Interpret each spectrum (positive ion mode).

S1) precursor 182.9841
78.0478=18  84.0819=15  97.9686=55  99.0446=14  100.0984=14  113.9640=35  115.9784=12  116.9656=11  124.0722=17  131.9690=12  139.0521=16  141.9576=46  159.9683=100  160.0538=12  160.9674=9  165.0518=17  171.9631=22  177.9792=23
Likely inorganic or metal-containing ion. This scan alone may not settle the call. Confidence 0.78. Observed at 128 s.

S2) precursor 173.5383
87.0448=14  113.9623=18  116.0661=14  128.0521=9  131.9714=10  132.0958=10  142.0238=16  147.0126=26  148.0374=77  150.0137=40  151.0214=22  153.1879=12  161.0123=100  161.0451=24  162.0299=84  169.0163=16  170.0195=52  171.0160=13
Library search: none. No confident formula. Observed at 136 s.

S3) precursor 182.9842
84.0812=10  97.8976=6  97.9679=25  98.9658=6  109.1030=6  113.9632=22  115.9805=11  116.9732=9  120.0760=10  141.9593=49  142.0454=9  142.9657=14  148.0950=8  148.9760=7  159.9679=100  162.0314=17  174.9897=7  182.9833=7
Likely inorganic or metal-containing ion. Confidence 0.80. Observed at 112 s.

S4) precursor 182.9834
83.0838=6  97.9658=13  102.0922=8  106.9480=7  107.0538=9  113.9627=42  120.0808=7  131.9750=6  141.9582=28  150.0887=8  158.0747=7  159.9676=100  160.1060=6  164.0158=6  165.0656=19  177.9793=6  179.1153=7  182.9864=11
Likely inorganic or metal-containing ion. Confidence 0.80. Observed at 116 s.

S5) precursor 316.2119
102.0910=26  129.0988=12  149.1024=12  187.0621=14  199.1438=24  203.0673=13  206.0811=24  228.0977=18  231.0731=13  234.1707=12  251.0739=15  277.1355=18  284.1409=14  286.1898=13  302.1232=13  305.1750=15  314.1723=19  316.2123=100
Composition C16H30NO5+; not identified further. This scan alone may not settle the call. Much of the strong signal is not assigned to this ion. Observed at 138 s.

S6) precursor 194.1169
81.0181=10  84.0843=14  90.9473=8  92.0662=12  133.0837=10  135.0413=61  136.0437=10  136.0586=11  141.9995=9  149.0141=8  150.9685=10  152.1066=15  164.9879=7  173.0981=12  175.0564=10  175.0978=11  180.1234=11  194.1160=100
Best ion formula, uncertain: C11H16NO2+. This scan alone may not settle the call. Observed at 110 s.

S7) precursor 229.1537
84.0463=7  86.0973=50 [C5H12N+ loss of C6H9NO3]  104.0561=7  116.0703=56 [C5H10NO2+ loss of C6H11NO]  136.0816=9  137.0871=6  143.0726=7  147.0455=6  148.1165=8  168.0583=8  186.9545=6  188.9542=6  207.1061=7  211.0593=7  222.0904=7  223.9961=9  225.0849=6  229.1523=100 [C11H21N2O3+ (precursor)]
C11H21N2O3+; most likely C11H20N2O3 as [M+H]+. No structure assigned. Class: Carboxylic acids and derivatives. This scan alone may not settle the call. Confidence 0.93. Observed at 118 s.
Chance of each structure for C11H20N2O3 [M+H]+: H-Ile-Pro-OH, CCC(C)C(N)C(=O)N1CCCC1C(=O)O, p=0.26 | Leucylproline, CC(C)CC(N)C(=O)N1CCCC1C(=O)O, p=0.15 | other, p=0.59

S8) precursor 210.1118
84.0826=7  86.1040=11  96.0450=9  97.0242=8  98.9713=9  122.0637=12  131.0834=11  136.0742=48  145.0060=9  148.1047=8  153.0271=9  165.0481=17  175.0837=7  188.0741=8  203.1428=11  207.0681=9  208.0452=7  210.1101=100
Composition C11H16NO3+; not identified further. This scan alone may not settle the call. Observed at 130 s.

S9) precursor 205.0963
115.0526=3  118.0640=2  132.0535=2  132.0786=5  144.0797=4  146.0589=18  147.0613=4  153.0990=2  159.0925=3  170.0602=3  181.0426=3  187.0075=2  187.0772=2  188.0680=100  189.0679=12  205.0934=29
Composition C11H13N2O2+; not identified further. Observed at 110 s.

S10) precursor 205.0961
118.0636=8 [C8H8N+ loss of C3H5NO2]  132.0769=3  144.0808=9 [C10H10N+ loss of CH3NO2]  146.0586=22 [C9H8NO+ loss of C2H5NO]  147.0621=5  188.0351=3  188.0692=100 [C11H10NO2+ loss of NH3]  189.0737=15  205.0956=30 [C11H13N2O2+ (precursor)]
Likely Tryptophan, NC(Cc1c[nH]c2ccccc12)C(=O)O (C11H12N2O2, [M+H]+). Confidence 0.84. Observed at 112 s.
Chance of each structure for C11H12N2O2 [M+H]+: Tryptophan, NC(Cc1c[nH]c2ccccc12)C(=O)O, p=0.84 | other, p=0.16

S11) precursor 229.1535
86.0970=36 [C5H12N+ loss of C6H9NO3]  115.8901=5  116.0697=100 [C5H10NO2+ loss of C6H11NO]  145.0387=5  150.0941=5  153.1387=5 [C9H17N2+ loss of C2H4O3]  175.1172=5  186.8234=5  194.1344=4  196.1265=7  197.0076=6  206.9909=5  208.0386=6  209.0944=4  212.1345=5  220.9090=5  224.0803=6  229.1529=86 [C11H21N2O3+ (precursor)]
C11H21N2O3+; most likely C11H20N2O3 as [M+H]+. No structure assigned. Confidence 0.83. Observed at 119 s.
Chance of each structure for C11H20N2O3 [M+H]+: H-Ile-Pro-OH, CCC(C)C(N)C(=O)N1CCCC1C(=O)O, p=0.14 | Leucylproline, CC(C)CC(N)C(=O)N1CCCC1C(=O)O, p=0.03 | other, p=0.83

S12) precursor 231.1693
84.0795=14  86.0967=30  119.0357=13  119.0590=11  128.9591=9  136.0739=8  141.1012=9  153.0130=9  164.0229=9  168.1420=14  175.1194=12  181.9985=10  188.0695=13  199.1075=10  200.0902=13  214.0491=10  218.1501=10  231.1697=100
Composition C11H23N2O3+; not identified further. This scan alone may not settle the call. Observed at 113 s.

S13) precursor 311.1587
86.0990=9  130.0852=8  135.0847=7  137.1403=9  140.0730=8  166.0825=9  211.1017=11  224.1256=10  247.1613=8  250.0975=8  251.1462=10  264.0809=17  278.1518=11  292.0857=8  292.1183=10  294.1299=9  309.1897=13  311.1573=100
Best ion formula, uncertain: C15H23N2O5+. This scan alone may not settle the call. Observed at 121 s.

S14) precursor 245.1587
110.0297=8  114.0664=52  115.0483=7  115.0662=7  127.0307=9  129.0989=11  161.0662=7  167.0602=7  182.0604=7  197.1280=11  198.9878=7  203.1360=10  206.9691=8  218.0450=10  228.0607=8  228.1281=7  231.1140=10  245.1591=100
Best ion formula, uncertain: C10H21N4O3+. This scan alone may not settle the call. Observed at 125 s.

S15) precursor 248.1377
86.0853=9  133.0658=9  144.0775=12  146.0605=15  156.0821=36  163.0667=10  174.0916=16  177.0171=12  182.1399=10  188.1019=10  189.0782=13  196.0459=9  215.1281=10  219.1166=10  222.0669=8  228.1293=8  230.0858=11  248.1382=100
Best ion formula, uncertain: C13H18N3O2+. This scan alone may not settle the call. Observed at 128 s.

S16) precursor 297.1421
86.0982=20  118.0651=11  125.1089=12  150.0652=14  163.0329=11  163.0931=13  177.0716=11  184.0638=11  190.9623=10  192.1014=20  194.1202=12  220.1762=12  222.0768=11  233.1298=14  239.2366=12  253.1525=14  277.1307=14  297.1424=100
Best ion formula, uncertain: C12H22N2NaO5+. Another ion of the same compound would help confirm this. Observed at 117 s.

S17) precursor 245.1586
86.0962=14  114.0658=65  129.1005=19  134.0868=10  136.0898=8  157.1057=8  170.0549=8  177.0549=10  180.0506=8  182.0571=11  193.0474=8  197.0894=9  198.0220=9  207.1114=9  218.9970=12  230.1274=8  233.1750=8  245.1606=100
Best ion formula, uncertain: C10H21N4O3+. This scan alone may not settle the call. Observed at 122 s.

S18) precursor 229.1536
84.0426=4 [C4H6NO+ loss of C7H15NO2]  86.0970=66 [C5H12N+ loss of C6H9NO3]  116.0710=77 [C5H10NO2+ loss of C6H11NO]  117.0743=8  122.0570=5  154.0971=4  165.0742=6  170.0712=6  176.0085=5  178.0300=7  178.1024=5  182.0865=4  186.9581=9  193.1724=5  207.1131=5  213.1653=5  223.0630=8  229.1539=100 [C11H21N2O3+ (precursor)]
C11H21N2O3+; most likely C11H20N2O3 as [M+H]+. No structure assigned. Class: Carboxylic acids and derivatives. Confidence 0.82. Observed at 120 s.
Chance of each structure for C11H20N2O3 [M+H]+: H-Ile-Pro-OH, CCC(C)C(N)C(=O)N1CCCC1C(=O)O, p=0.12 | Leucylproline, CC(C)CC(N)C(=O)N1CCCC1C(=O)O, p=0.09 | other, p=0.79

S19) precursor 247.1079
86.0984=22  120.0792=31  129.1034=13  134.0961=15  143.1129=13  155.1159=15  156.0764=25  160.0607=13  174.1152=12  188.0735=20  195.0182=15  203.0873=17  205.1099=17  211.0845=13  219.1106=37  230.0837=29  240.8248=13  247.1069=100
Best ion formula, uncertain: C13H15N2O3+. Observed at 130 s.

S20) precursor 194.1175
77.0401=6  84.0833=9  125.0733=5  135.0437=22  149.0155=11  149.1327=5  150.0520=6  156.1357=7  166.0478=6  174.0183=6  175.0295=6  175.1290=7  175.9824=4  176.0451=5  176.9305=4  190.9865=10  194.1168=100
Best ion formula, uncertain: C11H16NO2+. Observed at 109 s.

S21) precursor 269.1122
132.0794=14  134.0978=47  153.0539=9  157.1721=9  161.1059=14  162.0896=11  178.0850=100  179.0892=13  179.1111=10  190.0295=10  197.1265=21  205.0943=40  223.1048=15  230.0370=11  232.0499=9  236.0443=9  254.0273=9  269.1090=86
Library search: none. Candidate ion formulas, none certain: C12H17N2O5+ (score 0.75, explains 56%). If right, neutral C12H16N2O5, [M+H]+. Under C12H17N2O5+: fragments: 197.1265 C10H17N2O2+, 178.0850 C10H12NO2+, 162.0896 C10H12NO+, 161.1059 C10H13N2+, 153.0539 C8H9O3+, 134.0978 C9H12N+, 132.0794 C9H10N+. Losses from the precursor: CH2O2 to 223.1048, CH2O2 + H2O to 205.0943. Observed at 136 s.

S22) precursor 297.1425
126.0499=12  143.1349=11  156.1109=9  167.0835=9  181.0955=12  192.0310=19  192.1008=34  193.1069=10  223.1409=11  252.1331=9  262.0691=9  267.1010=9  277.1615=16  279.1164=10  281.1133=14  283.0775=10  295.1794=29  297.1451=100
Best ion formula, uncertain: C14H21N2O5+. This scan alone may not settle the call. Observed at 116 s.

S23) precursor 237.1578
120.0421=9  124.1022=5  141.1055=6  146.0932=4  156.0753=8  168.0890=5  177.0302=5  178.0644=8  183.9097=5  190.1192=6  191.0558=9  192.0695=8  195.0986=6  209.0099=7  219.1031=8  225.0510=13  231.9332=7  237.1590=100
Composition C13H21N2O2+; not identified further. This scan alone may not settle the call. Observed at 114 s.

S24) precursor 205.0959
83.0468=4  100.9932=4  108.0776=5  109.0290=4  115.0575=4  130.0971=5  144.0804=10 [C10H10N+ loss of CH3NO2]  146.0598=27 [C9H8NO+ loss of C2H5NO]  147.0585=4  176.9794=4  178.0526=5  186.1490=6  187.9615=4  188.0389=5  188.0691=100 [C11H10NO2+ loss of NH3]  189.0762=9  195.0243=5  205.0974=25 [C11H13N2O2+ (precursor)]
Likely Tryptophan, NC(Cc1c[nH]c2ccccc12)C(=O)O (C11H12N2O2, [M+H]+). Class: Indoles and derivatives. This scan alone may not settle the call. Confidence 0.87. Observed at 109 s.
Chance of each structure for C11H12N2O2 [M+H]+: Tryptophan, NC(Cc1c[nH]c2ccccc12)C(=O)O, p=0.87 | other, p=0.13

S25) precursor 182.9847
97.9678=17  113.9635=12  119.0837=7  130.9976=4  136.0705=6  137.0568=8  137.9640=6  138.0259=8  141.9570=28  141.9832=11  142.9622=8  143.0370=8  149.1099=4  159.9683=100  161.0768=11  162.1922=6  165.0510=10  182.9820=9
Likely inorganic or metal-containing ion. Confidence 0.80. Observed at 124 s.

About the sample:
Organism or sample type: Mus musculus
MS platform: maXis
Antibiotics: none
Extract: ethanol-water (9:1)
Strain: C57Bl/6
Time: 2 months
Material: feces
Treatment: normal chow diet
Method: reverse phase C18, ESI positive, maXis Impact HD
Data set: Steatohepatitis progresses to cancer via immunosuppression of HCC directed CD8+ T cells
